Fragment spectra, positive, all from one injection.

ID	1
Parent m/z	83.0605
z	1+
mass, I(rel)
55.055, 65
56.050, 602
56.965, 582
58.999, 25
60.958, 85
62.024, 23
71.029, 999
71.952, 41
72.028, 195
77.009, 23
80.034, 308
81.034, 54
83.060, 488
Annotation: Ion formula C4H7N2+; adduct and structure open. This scan alone may not settle the call. Much of the strong signal is not assigned to this ion. RT = 0.2 min

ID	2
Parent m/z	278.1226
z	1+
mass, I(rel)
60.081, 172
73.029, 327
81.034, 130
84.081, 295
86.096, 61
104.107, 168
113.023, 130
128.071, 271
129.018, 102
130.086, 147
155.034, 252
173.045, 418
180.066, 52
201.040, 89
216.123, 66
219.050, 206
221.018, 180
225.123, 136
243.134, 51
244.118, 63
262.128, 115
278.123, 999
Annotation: Best ion formula, uncertain: C11H20NO7+. RT = 0.3 min.
Fragment ions: m/z 60.081 C3H10N+; m/z 73.029 C3H5O2+; m/z 81.034 C5H5O+; m/z 84.081 C5H10N+; m/z 86.096 C5H12N+; m/z 104.107 C5H14NO+; m/z 113.023 C5H5O3+; m/z 128.071 C6H10NO2+; m/z 129.018 C5H5O4+; m/z 130.086 C6H12NO2+; m/z 173.045 C7H9O5+; m/z 180.066 C9H10NO3+ (loss of C2H10O4); m/z 201.040 C8H9O6+ (loss of C3H11NO); m/z 216.123 C10H18NO4+ (loss of CH2O3); m/z 219.050 C8H11O7+ (loss of C3H9N); m/z 278.123 C11H20NO7+ (precursor)
Ranked candidates for C11H20NO7 [M]+: C[N+](C)(C)CCOC(=O)CC(O)(CC(=O)O)C(=O)O, p=30%; C[N+](C)(C)CCOC(=O)C(O)(CC(=O)O)CC(=O)O, p=11%; C[N+](C)(C)CCOC(=O)CC(C(=O)O)C(O)C(=O)O, p=11%; C[N+](C)(C)CCOC(=O)C(O)C(CC(=O)O)C(=O)O, p=7%; other, p=41%

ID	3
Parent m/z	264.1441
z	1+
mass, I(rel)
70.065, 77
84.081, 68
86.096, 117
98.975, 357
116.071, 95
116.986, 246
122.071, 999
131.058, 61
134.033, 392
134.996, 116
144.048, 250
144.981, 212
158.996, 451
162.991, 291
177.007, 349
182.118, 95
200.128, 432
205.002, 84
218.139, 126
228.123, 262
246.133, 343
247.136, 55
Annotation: Ion formula C11H22NO6+; adduct and structure open. This scan alone may not settle the call. Much of the strong signal is not assigned to this ion. RT = 0.3 min

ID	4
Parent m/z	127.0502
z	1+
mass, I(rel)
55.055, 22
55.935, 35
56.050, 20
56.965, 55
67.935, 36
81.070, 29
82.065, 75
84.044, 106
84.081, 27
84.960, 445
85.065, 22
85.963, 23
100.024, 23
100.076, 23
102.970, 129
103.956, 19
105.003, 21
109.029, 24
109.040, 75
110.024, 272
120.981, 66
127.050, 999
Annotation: [M+H]+ of C5H6N2O2, probably Thymine, Cc1cnc(O)nc1O. RT = 0.6 min

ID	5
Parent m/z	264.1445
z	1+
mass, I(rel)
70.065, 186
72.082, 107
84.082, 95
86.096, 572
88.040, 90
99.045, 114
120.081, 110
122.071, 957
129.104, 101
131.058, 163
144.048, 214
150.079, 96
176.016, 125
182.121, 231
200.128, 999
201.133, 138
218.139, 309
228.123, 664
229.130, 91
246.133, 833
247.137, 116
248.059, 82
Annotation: Best ion formula, uncertain: C11H22NO6+. RT = 0.7 min.
Fragment ions: m/z 70.065 C4H8N+; m/z 72.082 C4H10N+; m/z 84.082 C5H10N+; m/z 86.096 C5H12N+; m/z 88.040 C3H6NO2+; m/z 99.045 C5H7O2+; m/z 120.081 C8H10N+; m/z 200.128 C10H18NO3+ (loss of CH2O2 + H2O); m/z 218.139 C10H20NO4+ (loss of CH2O2); m/z 228.123 C11H18NO4+ (loss of 2 H2O); m/z 246.133 C11H20NO5+ (loss of H2O)

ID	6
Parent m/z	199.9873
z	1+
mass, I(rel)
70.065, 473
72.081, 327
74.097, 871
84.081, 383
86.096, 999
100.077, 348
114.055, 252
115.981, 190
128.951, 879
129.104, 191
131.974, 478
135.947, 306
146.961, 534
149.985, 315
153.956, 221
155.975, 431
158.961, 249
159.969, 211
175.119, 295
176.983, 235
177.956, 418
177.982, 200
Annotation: Reads as iron adduct ion (FeC5H8N2O3+). RT = 0.7 min

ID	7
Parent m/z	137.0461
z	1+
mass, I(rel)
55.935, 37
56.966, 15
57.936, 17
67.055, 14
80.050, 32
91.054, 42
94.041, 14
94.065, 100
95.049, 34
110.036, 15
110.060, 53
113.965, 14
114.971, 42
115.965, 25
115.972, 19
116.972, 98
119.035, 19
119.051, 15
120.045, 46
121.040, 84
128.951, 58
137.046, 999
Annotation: C5H5N4O+; most likely C5H4N4O as [M+H]+. No structure assigned. RT = 0.7 min

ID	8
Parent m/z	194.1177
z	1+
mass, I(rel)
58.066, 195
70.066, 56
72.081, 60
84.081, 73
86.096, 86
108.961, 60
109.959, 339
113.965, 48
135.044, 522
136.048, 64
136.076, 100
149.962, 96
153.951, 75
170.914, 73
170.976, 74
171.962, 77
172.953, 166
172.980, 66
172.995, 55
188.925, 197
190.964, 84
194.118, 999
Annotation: Best ion formula, uncertain: C11H16NO2+. RT = 0.8 min

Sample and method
Sample origin: Mus musculus
Instrument: Q-Exactive
Preparation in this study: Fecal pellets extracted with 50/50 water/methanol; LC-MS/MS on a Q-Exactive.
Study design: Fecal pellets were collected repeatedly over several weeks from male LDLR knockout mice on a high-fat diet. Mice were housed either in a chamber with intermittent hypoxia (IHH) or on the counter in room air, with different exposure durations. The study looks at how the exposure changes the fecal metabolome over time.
Extract: 50/50 water/methanol
Treatment: room air control
Latitude and longitude as deposited: 32.84 N, 117.26 W
Material: feces
Genotype: LDLR knockout
Setting: On counter
Dose: 8 weeks
Medium: high-fat diet
Time: collection 8
Cage: 4
Project: Mouse Fecal Metabolites
MassIVE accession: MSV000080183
